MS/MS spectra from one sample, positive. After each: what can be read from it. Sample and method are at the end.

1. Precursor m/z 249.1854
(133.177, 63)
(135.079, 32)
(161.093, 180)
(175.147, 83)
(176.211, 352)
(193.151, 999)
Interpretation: The ion is C16H25O2+. A better scan would help confirm this. Some main peaks are unassigned, so the spectrum may be mixed. Retention time: 347 s.

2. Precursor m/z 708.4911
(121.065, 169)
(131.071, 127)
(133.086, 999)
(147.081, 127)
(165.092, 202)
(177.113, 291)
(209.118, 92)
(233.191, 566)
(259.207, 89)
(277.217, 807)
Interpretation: Main product ions: 277.217 C18H29O2+, 133.086 C6H13O3+. Likely formula C36H66O12 ([M+NH4]+, ion C36H70NO12+). Retention time: 342 s.
Candidates for C36H66O12 [M+NH4]+, with the chance of each: Octoxynol-11, CC(C)(C)CC(C)(C)c1ccc(OCCOCCOCCOCCOCCOCCOCCOCCOCCOCCOCCO)cc1 (44%); CCCCCCCCc1ccc(OCCOCCOCCOCCOCCOCCOCCOCCOCCOCCOCCO)cc1 (20%); other (36%)

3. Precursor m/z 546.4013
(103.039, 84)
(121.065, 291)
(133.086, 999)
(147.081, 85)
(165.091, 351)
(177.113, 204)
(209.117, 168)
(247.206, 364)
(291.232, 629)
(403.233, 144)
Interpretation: Peaks explained: 291.232 C19H31O2+, 247.206 C17H27O+, 165.091 C10H13O2+, 121.065 C8H9O+. Tentatively CCCCCCCCCc1ccc(OCCOCCOCCOCCOCCOCCOCCO)cc1 or a related isomer (C29H52O8, [M+NH4]+). Retention time: 400 s.
Candidates for C29H52O8 [M+NH4]+, with the chance of each: CCCCCCCCCc1ccc(OCCOCCOCCOCCOCCOCCOCCO)cc1 (21%); CCCCCCC(C)(C)c1ccc(OCCOCCOCCOCCOCCOCCOCCO)cc1 (17%); other (62%)

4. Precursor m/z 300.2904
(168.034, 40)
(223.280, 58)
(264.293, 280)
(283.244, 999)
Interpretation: The ion is C18H38NO2+. Some main peaks are unassigned, so the spectrum may be mixed. Retention time: 372 s.

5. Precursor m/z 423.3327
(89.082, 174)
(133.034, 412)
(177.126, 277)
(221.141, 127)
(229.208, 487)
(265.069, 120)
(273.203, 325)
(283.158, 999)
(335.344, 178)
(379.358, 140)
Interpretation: Tentative composition C22H47O7+. A better scan would help confirm this. Some main peaks are unassigned, so the spectrum may be mixed. Retention time: 378 s.

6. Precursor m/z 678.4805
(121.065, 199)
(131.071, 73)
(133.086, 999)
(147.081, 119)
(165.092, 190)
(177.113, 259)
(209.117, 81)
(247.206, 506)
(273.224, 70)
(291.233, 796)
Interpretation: Tentatively CCCCCCCCCc1ccc(OCCOCCOCCOCCOCCOCCOCCOCCOCCOCCO)cc1 or a related isomer (C35H64O11, [M+NH4]+). Class: Phenol ethers. Retention time: 395 s.
Candidates for C35H64O11 [M+NH4]+, with the chance of each: CCCCCCCCCc1ccc(OCCOCCOCCOCCOCCOCCOCCOCCOCCOCCO)cc1 (34%); CC(C)CC(C)CC(C)c1ccc(OCCOCCOCCOCCOCCOCCOCCOCCOCCOCCO)cc1 (6%); CCC(C)CCC(CC)c1ccc(OCCOCCOCCOCCOCCOCCOCCOCCOCCOCCO)cc1 (6%); CCCCCCC(C)(C)c1ccc(OCCOCCOCCOCCOCCOCCOCCOCCOCCOCCO)cc1 (4%); CC(C)CCCCCCc1ccc(OCCOCCOCCOCCOCCOCCOCCOCCOCCOCCO)cc1 (3%); other (47%)

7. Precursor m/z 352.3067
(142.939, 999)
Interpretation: Tentative composition C18H42NO5+. This ion alone may not settle the call. Some main peaks are unassigned, so the spectrum may be mixed. Retention time: 387 s.

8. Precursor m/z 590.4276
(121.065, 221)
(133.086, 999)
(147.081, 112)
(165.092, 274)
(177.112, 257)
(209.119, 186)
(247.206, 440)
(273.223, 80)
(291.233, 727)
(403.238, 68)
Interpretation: Assigned ions: 291.233 C19H31O2+, 247.206 C17H27O+, 165.092 C10H13O2+, 147.081 C10H11O+, 121.065 C8H9O+. Tentatively CCCCCCCCCc1ccc(OCCOCCOCCOCCOCCOCCOCCOCCO)cc1 or a related isomer (C31H56O9, [M+NH4]+). Retention time: 367 s.
Candidates for C31H56O9 [M+NH4]+, with the chance of each: CCCCCCCCCc1ccc(OCCOCCOCCOCCOCCOCCOCCOCCO)cc1 (29%); CCC(C)CCC(CC)c1ccc(OCCOCCOCCOCCOCCOCCOCCOCCO)cc1 (4%); CCCCCCC(C)(C)c1ccc(OCCOCCOCCOCCOCCOCCOCCOCCO)cc1 (4%); CCCCC(CCCC)c1ccc(OCCOCCOCCOCCOCCOCCOCCOCCO)cc1 (3%); other (60%)

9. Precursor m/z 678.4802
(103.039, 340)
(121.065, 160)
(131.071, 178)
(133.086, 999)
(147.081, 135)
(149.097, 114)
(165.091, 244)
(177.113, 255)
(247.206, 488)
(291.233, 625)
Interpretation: Peaks explained: 291.233 C19H31O2+, 133.086 C6H13O3+. Likely formula C35H64O11 ([M+NH4]+, ion C35H68NO11+). Retention time: 373 s.
Candidates for C35H64O11 [M+NH4]+, with the chance of each: CCCCCCCCCc1ccc(OCCOCCOCCOCCOCCOCCOCCOCCOCCOCCO)cc1 (44%); other (56%)

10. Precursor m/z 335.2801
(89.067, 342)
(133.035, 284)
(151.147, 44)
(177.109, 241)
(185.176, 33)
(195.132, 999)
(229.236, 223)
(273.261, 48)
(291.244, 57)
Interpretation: The ion is C18H39O5+. A better scan would help confirm this. Some main peaks are unassigned, so the spectrum may be mixed. Retention time: 387 s.

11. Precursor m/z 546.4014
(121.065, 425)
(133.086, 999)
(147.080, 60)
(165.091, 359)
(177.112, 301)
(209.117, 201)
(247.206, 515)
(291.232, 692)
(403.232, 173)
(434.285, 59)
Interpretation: Main product ions: 291.232 C19H31O2+, 247.206 C17H27O+, 165.091 C10H13O2+, 147.080 C10H11O+, 121.065 C8H9O+. Tentatively CCCCCCCCCc1ccc(OCCOCCOCCOCCOCCOCCOCCO)cc1 or a related isomer (C29H52O8, [M+NH4]+). Retention time: 343 s.
Candidates for C29H52O8 [M+NH4]+, with the chance of each: CCCCCCCCCc1ccc(OCCOCCOCCOCCOCCOCCOCCO)cc1 (21%); CCCCCCC(C)(C)c1ccc(OCCOCCOCCOCCOCCOCCOCCO)cc1 (17%); other (62%)

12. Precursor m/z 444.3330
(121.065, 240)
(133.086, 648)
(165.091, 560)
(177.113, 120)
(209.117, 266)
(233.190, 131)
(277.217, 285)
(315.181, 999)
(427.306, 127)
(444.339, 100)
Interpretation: Losses from the precursor: NH3 to 427.306. Peaks explained: 315.181 C16H27O6+, 165.091 C10H13O2+. Likely CC(C)(C)CC(C)(C)c1ccc(OCCOCCOCCOCCOCCO)cc1 (C24H42O6, [M+NH4]+). Class: Benzene and substituted derivatives. Retention time: 376 s.
Candidates for C24H42O6 [M+NH4]+, with the chance of each: CC(C)(C)CC(C)(C)c1ccc(OCCOCCOCCOCCOCCO)cc1 (71%); CCCCCC(C)(C)c1ccc(OCCOCCOCCOCCOCCO)cc1 (4%); other (25%)

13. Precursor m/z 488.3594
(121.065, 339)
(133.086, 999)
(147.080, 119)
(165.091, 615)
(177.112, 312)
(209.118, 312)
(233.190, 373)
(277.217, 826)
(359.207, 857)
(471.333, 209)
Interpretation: Losses from the precursor: NH3 to 471.333. Main product ions: 359.207 C18H31O7+, 233.190 C16H25O+, 165.091 C10H13O2+. Likely CC(C)(C)CC(C)(C)c1ccc(OCCOCCOCCOCCOCCOCCO)cc1 (C26H46O7, [M+NH4]+). Class: Benzene and substituted derivatives. Retention time: 368 s.
Candidates for C26H46O7 [M+NH4]+, with the chance of each: CC(C)(C)CC(C)(C)c1ccc(OCCOCCOCCOCCOCCOCCO)cc1 (73%); other (27%)

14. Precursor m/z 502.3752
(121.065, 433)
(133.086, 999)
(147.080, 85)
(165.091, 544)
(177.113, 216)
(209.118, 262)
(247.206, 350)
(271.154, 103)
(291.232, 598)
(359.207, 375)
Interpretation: Fragments: 359.207 C18H31O7+, 247.206 C17H27O+, 165.091 C10H13O2+, 121.065 C8H9O+. Tentatively CCCCCCCCCc1ccc(OCCOCCOCCOCCOCCOCCO)cc1 or a related isomer (C27H48O7, [M+NH4]+). Class: Benzene and substituted derivatives. Retention time: 382 s.
Candidates for C27H48O7 [M+NH4]+, with the chance of each: CCCCCCCCCc1ccc(OCCOCCOCCOCCOCCOCCO)cc1 (37%); CCCCCCC(C)(C)c1ccc(OCCOCCOCCOCCOCCOCCO)cc1 (29%); CCC(C)CCC(CC)c1ccc(OCCOCCOCCOCCOCCOCCO)cc1 (4%); other (30%)

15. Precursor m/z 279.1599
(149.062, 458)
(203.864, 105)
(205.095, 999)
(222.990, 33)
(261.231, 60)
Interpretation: The ion is C16H23O4+. A better scan would help confirm this. Some main peaks are unassigned, so the spectrum may be mixed. Retention time: 364 s.

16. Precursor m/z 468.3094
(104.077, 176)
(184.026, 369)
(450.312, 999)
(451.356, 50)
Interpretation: Tentative composition C22H47NO7P+. A better scan would help confirm this. Some main peaks are unassigned, so the spectrum may be mixed. Retention time: 380 s.

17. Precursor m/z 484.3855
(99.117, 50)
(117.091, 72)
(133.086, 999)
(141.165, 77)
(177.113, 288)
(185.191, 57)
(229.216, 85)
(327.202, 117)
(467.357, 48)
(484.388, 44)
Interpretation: Assigned ions: 327.202 C14H31O8+, 177.113 C8H17O4+, 133.086 C6H13O3+. Tentatively CCCCCCCCCCOCCOCCOCCOCCOCCOCCOCCO or a related isomer (C24H50O8, [M+NH4]+). Class: Organooxygen compounds. Retention time: 366 s.
Candidates for C24H50O8 [M+NH4]+, with the chance of each: CCCCCCCCCCOCCOCCOCCOCCOCCOCCOCCO (56%); CC(C)CCCCCCCOCCOCCOCCOCCOCCOCCOCCO (4%); other (40%)

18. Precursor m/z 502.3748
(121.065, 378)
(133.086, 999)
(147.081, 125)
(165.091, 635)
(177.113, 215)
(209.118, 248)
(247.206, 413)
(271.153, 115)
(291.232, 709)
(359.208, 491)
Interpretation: Peaks explained: 359.208 C18H31O7+, 247.206 C17H27O+, 209.118 C12H17O3+, 165.091 C10H13O2+, 147.081 C10H11O+, 121.065 C8H9O+. Tentatively CCCCCCCCCc1ccc(OCCOCCOCCOCCOCCOCCO)cc1 or a related isomer (C27H48O7, [M+NH4]+). Class: Benzene and substituted derivatives. Retention time: 345 s.
Candidates for C27H48O7 [M+NH4]+, with the chance of each: CCCCCCCCCc1ccc(OCCOCCOCCOCCOCCOCCO)cc1 (37%); CCCCCCC(C)(C)c1ccc(OCCOCCOCCOCCOCCOCCO)cc1 (29%); CCC(C)CCC(CC)c1ccc(OCCOCCOCCOCCOCCOCCO)cc1 (4%); other (30%)

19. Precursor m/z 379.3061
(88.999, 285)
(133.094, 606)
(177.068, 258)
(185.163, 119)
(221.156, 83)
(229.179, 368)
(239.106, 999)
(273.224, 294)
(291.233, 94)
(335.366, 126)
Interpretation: The ion is C20H43O6+. A better scan would help confirm this. Some main peaks are unassigned, so the spectrum may be mixed. Retention time: 380 s.

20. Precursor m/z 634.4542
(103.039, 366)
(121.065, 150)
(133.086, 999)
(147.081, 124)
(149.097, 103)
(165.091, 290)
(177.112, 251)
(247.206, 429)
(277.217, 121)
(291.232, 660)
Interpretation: [M+NH4]+ of C33H60O10; probably Nonoxynol-9, CCCCCCCCCc1ccc(OCCOCCOCCOCCOCCOCCOCCOCCOCCO)cc1 or a near isomer. Retention time: 383 s.
Candidates for C33H60O10 [M+NH4]+, with the chance of each: Nonoxynol-9, CCCCCCCCCc1ccc(OCCOCCOCCOCCOCCOCCOCCOCCOCCO)cc1 (48%); CCC(C)CCC(CC)c1ccc(OCCOCCOCCOCCOCCOCCOCCOCCOCCO)cc1 (5%); CCCCCCC(C)(C)c1ccc(OCCOCCOCCOCCOCCOCCOCCOCCOCCO)cc1 (3%); other (44%)

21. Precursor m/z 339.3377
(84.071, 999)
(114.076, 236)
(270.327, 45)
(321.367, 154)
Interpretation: The ion is C21H43N2O+. A better scan would help confirm this. Some main peaks are unassigned, so the spectrum may be mixed. Retention time: 407 s.

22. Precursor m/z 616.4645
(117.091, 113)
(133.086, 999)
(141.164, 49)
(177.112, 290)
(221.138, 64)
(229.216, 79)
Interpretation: Fragments: 221.138 C10H21O5+, 177.112 C8H17O4+, 141.164 C10H21+, 133.086 C6H13O3+, 117.091 C6H13O2+. Tentatively CCCCCCCCCCOCCOCCOCCOCCOCCOCCOCCOCCOCCOCCO or a related isomer (C30H62O11, [M+NH4]+). Class: Organooxygen compounds. Retention time: 353 s.
Candidates for C30H62O11 [M+NH4]+, with the chance of each: CCCCCCCCCCOCCOCCOCCOCCOCCOCCOCCOCCOCCOCCO (58%); other (42%)

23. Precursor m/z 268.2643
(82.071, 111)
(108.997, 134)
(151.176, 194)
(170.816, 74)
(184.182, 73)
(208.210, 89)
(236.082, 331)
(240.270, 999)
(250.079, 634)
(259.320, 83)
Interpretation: Losses from the precursor: CO to 240.270. Tentative composition C17H34NO+. Some main peaks are unassigned, so the spectrum may be mixed. Retention time: 393 s.

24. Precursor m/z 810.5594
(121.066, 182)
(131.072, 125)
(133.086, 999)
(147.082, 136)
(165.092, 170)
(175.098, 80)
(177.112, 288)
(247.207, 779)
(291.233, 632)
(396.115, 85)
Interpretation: Fragment formulas: 291.233 C19H31O2+, 247.207 C17H27O+, 133.086 C6H13O3+. Tentatively CCCCCCCCCc1ccc(OCCOCCOCCOCCOCCOCCOCCOCCOCCOCCOCCOCCOCCO)cc1 or a related isomer (C41H76O14, [M+NH4]+). Class: Phenol ethers. Retention time: 383 s.
Candidates for C41H76O14 [M+NH4]+, with the chance of each: CCCCCCCCCc1ccc(OCCOCCOCCOCCOCCOCCOCCOCCOCCOCCOCCOCCOCCO)cc1 (38%); CCC(C)CCC(CC)c1ccc(OCCOCCOCCOCCOCCOCCOCCOCCOCCOCCOCCOCCOCCO)cc1 (6%); CCCCCCC(C)(C)c1ccc(OCCOCCOCCOCCOCCOCCOCCOCCOCCOCCOCCOCCOCCO)cc1 (5%); CCCCCC(C)(CC)c1ccc(OCCOCCOCCOCCOCCOCCOCCOCCOCCOCCOCCOCCOCCO)cc1 (4%); other (47%)

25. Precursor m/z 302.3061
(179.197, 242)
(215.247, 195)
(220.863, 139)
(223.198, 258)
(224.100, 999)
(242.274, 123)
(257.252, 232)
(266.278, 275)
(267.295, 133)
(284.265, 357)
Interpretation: Tentative composition C18H40NO2+. Some main peaks are unassigned, so the spectrum may be mixed. Retention time: 391 s.

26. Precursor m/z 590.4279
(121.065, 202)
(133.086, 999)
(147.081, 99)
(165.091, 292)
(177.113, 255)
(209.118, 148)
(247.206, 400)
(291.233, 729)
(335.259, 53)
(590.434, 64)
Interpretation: Fragment formulas: 291.233 C19H31O2+, 247.206 C17H27O+. Tentatively CCCCCCCCCc1ccc(OCCOCCOCCOCCOCCOCCOCCOCCO)cc1 or a related isomer (C31H56O9, [M+NH4]+). Retention time: 407 s.
Candidates for C31H56O9 [M+NH4]+, with the chance of each: CCCCCCCCCc1ccc(OCCOCCOCCOCCOCCOCCOCCOCCO)cc1 (32%); CCCCCCC(C)(C)c1ccc(OCCOCCOCCOCCOCCOCCOCCOCCO)cc1 (6%); CCC(C)CCC(CC)c1ccc(OCCOCCOCCOCCOCCOCCOCCOCCO)cc1 (4%); CCCCC(CCCC)c1ccc(OCCOCCOCCOCCOCCOCCOCCOCCO)cc1 (4%); CCCCCC(C)(CC)c1ccc(OCCOCCOCCOCCOCCOCCOCCOCCO)cc1 (3%); other (51%)

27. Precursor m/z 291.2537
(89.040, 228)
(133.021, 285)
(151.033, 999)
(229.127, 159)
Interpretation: Tentative composition C16H35O4+. A better scan would help confirm this. Some main peaks are unassigned, so the spectrum may be mixed. Retention time: 398 s.

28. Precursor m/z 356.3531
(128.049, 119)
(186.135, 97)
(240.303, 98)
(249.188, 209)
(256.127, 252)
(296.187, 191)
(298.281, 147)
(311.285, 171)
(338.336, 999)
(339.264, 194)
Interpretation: Tentative composition C22H46NO2+. Some main peaks are unassigned, so the spectrum may be mixed. Retention time: 368 s.

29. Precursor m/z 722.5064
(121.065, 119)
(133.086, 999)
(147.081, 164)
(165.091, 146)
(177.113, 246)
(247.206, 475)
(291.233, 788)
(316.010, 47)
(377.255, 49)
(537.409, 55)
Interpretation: Fragments: 291.233 C19H31O2+, 247.206 C17H27O+, 177.113 C8H17O4+, 165.091 C10H13O2+, 147.081 C10H11O+, 133.086 C6H13O3+. Tentatively CCCCCCCCCc1ccc(OCCOCCOCCOCCOCCOCCOCCOCCOCCOCCOCCO)cc1 or a related isomer (C37H68O12, [M+NH4]+). Class: Phenol ethers. Retention time: 385 s.
Candidates for C37H68O12 [M+NH4]+, with the chance of each: CCCCCCCCCc1ccc(OCCOCCOCCOCCOCCOCCOCCOCCOCCOCCOCCO)cc1 (39%); CCCCCCC(C)(C)c1ccc(OCCOCCOCCOCCOCCOCCOCCOCCOCCOCCOCCO)cc1 (5%); CCC(C)CCC(CC)c1ccc(OCCOCCOCCOCCOCCOCCOCCOCCOCCOCCOCCO)cc1 (5%); CCCCCC(C)(CC)c1ccc(OCCOCCOCCOCCOCCOCCOCCOCCOCCOCCOCCO)cc1 (4%); other (47%)

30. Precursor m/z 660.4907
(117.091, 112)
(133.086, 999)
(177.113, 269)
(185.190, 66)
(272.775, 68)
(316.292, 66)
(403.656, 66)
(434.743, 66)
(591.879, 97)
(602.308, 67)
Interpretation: Peaks explained: 185.190 C12H25O+, 177.113 C8H17O4+, 133.086 C6H13O3+, 117.091 C6H13O2+. Tentatively CCCCCCCCCCOCCOCCOCCOCCOCCOCCOCCOCCOCCOCCOCCO or a related isomer (C32H66O12, [M+NH4]+). Class: Organooxygen compounds. Retention time: 348 s.
Candidates for C32H66O12 [M+NH4]+, with the chance of each: CCCCCCCCCCOCCOCCOCCOCCOCCOCCOCCOCCOCCOCCOCCO (63%); CC(C)CCCCCCCOCCOCCOCCOCCOCCOCCOCCOCCOCCOCCOCCO (3%); other (34%)

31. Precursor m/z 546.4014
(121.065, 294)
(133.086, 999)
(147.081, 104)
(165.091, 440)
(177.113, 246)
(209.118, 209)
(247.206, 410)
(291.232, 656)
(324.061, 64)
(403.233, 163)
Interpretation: Main product ions: 291.232 C19H31O2+, 165.091 C10H13O2+. Tentatively CCCCCCCCCc1ccc(OCCOCCOCCOCCOCCOCCOCCO)cc1 or a related isomer (C29H52O8, [M+NH4]+). Retention time: 365 s.
Candidates for C29H52O8 [M+NH4]+, with the chance of each: CCCCCCCCCc1ccc(OCCOCCOCCOCCOCCOCCOCCO)cc1 (21%); CCCCCCC(C)(C)c1ccc(OCCOCCOCCOCCOCCOCCOCCO)cc1 (17%); other (62%)

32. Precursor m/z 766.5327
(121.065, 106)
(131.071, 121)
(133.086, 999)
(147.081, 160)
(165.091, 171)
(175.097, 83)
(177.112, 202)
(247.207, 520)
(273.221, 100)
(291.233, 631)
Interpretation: Fragments: 291.233 C19H31O2+, 247.207 C17H27O+, 133.086 C6H13O3+. Tentatively CCCCCCCCCc1ccc(OCCOCCOCCOCCOCCOCCOCCOCCOCCOCCOCCOCCO)cc1 or a related isomer (C39H72O13, [M+NH4]+). Class: Phenol ethers. Retention time: 384 s.
Candidates for C39H72O13 [M+NH4]+, with the chance of each: CCCCCCCCCc1ccc(OCCOCCOCCOCCOCCOCCOCCOCCOCCOCCOCCOCCO)cc1 (36%); CCC(C)CCC(CC)c1ccc(OCCOCCOCCOCCOCCOCCOCCOCCOCCOCCOCCOCCO)cc1 (4%); CCCCCCC(C)(C)c1ccc(OCCOCCOCCOCCOCCOCCOCCOCCOCCOCCOCCOCCO)cc1 (3%); other (57%)

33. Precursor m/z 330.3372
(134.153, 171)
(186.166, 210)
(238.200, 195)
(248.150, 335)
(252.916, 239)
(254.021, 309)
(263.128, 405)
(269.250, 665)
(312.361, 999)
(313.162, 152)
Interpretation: Tentative composition C20H44NO2+. Some main peaks are unassigned, so the spectrum may be mixed. Retention time: 349 s.

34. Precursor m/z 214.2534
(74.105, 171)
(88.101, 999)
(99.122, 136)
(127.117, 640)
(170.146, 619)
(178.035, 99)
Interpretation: Tentative composition C14H32N+. Some main peaks are unassigned, so the spectrum may be mixed. Retention time: 359 s.

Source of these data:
Source: Homo sapiens
Instrument: LTQ Orbitrap Velos
Strain: HEK293T
Material: cells
Time: 48 h
Treatment: viral protein NSP2 plasmid
Project: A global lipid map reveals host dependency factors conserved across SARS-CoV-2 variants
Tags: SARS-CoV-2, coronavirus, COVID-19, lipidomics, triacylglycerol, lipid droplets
